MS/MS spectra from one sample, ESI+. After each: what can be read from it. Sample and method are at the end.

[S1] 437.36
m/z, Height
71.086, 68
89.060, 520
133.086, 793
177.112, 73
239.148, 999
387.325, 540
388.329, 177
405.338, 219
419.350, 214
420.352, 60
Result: Fragments with one fitting formula: 89.060 C4H9O2+, 71.086 C5H11+. Often a marker: 89.060 (polyethylene glycol unit); isomers are possible. Eluted at 1276 s.

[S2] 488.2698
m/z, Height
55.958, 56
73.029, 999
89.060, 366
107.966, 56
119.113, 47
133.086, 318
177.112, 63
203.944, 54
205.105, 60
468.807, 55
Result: Fragments with one fitting formula: 89.060 C4H9O2+, 73.029 C3H5O2+. Often a marker: 89.060 (polyethylene glycol unit); isomers are possible. Eluted at 1294 s.

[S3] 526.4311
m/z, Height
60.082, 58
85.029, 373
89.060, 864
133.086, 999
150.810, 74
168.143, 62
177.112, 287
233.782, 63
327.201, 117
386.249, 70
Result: Fragments with one fitting formula: 89.060 C4H9O2+, 85.029 C4H5O2+. Often a marker: 89.060 (polyethylene glycol unit), 85.029 (the acylcarnitine marker); isomers are possible. Eluted at 1279 s.

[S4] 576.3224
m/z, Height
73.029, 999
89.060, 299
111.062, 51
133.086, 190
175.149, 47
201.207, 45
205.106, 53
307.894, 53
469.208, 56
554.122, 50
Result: Fragments with one fitting formula: 89.060 C4H9O2+, 73.029 C3H5O2+. Often a marker: 89.060 (polyethylene glycol unit); isomers are possible. Eluted at 1275 s.

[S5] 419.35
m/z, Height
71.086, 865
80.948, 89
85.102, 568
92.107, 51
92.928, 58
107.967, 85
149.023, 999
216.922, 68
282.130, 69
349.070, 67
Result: Fragments with one fitting formula: 85.102 C6H13+, 71.086 C5H11+. Eluted at 1280 s.

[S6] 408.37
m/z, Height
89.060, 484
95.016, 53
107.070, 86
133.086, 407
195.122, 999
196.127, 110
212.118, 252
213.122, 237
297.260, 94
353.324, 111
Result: Fragments with one fitting formula: 107.070 C4H11O3+, 89.060 C4H9O2+. Often a marker: 89.060 (polyethylene glycol unit); isomers are possible. Eluted at 1295 s.

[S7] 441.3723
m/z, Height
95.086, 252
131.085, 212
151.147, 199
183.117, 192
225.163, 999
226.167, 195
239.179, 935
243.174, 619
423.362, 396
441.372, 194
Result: Fragments with one fitting formula: 131.085 C10H11+, 95.086 C7H11+. Eluted at 1268 s.

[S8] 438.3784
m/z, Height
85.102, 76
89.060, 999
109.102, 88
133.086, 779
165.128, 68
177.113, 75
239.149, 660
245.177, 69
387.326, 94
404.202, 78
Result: Fragments with one fitting formula: 165.128 C11H17O+, 109.102 C8H13+, 89.060 C4H9O2+, 85.102 C6H13+. Often a marker: 89.060 (polyethylene glycol unit); isomers are possible. Eluted at 1282 s.

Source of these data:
Organism: Theonella swinhoei
Mass spectrometer: Q Exactive
Preparation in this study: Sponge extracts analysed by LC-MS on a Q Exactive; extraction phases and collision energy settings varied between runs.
Study design: Extracts of Theonella swinhoei (white chemotype) sponges from Israel and Japan were analysed by LC-MS to study production of theonellamide peptides. Runs cover whole sponge, separated cell fractions and different extraction or acquisition settings.
Title: Theonella swinhoei (white chemotype)
